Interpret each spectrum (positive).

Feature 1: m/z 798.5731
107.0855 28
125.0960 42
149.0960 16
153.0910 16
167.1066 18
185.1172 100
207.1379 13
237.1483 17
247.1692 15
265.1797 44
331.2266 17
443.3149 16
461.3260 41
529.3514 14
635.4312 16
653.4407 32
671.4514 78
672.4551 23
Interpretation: Tentatively COC1CC(CC2CCC(C)C(C(C)COC(=O)C(C)C)O2)OC2(OC(C)(C3CCC(C)(C4OC(C5OC(O)(CO)C(C)CC5C)CC4C)O3)CC2C)C1C or a related isomer (C44H76O11, [M+NH4]+). Observed at 8.9 min.
Annotated peaks: 107.0855: C8H11+; 125.0960: C8H13O+; 149.0960: C10H13O+; 153.0910: C9H13O2+; 167.1066: C10H15O2+; 185.1172: C10H17O3+; 207.1379: C13H19O2+; 237.1483: C14H21O3+; 247.1692: C16H23O2+; 265.1797: C16H25O3+; 331.2266: C21H31O3+; 461.3260: C28H45O5+

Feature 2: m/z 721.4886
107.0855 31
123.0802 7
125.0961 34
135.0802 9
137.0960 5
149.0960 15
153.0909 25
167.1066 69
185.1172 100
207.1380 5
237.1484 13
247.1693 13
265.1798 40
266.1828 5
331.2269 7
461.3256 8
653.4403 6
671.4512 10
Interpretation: C41H69O10+; most likely C41H68O10 as [M+H]+. No structure assigned. Observed at 8.9 min.
Possible structures for C41H68O10 [M+H]+ (probability): COC(=O)C(C)C1OC(CC2CC(OC)C(C)C3(O2)OC(C)(C2CCC(C)(C4OC(C5OC(C=O)C(C)CC5C)CC4C)O2)CC3C)CCC1C (in silico) (0.10); something else (0.90)
Annotated peaks: 107.0855: C8H11+; 123.0802: C8H11O+; 125.0961: C8H13O+; 135.0802: C9H11O+; 137.0960: C9H13O+; 149.0960: C10H13O+; 153.0909: C9H13O2+; 167.1066: C10H15O2+; 185.1172: C10H17O3+; 207.1380: C13H19O2+; 237.1484: C14H21O3+; 247.1693: C16H23O2+; 265.1798: C16H25O3+; 331.2269: C21H31O3+; 461.3256: C28H45O5+; 653.4403: C40H61O7+; 671.4512: C40H63O8+

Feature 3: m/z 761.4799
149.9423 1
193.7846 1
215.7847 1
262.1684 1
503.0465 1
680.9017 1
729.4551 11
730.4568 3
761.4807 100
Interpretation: Tentative composition C41H70NaO11+. Observed at 8.9 min.
Possible structures for C41H70O11 [M+Na]+ (probability): COC1CC(CC2CCC(C)C(C(C)C(=O)O)O2)OC2(OC(C)(C3CCC(C)(C4OC(C5OC(CO)(OC)C(C)CC5C)CC4C)O3)CC2C)C1C (0.05); COC(=O)C(C)C1OC(CC2CC(OC)C(C)C3(O2)OC(C)(C(O)=CCC(C)C(O)=C(C)CCC2OC(O)(CO)C(C)CC2C)CC3C)CCC1C (in silico) (0.05); something else (0.90)
Annotated peaks: 729.4551: C40H66NaO10+; 761.4807: C41H70NaO11+ (precursor)

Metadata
Species: Streptomyces sp.
MS platform: Q Exactive
Extract: methanol
Material: culture extract
Medium: ISP-2 agar
Time: 14 days
Method: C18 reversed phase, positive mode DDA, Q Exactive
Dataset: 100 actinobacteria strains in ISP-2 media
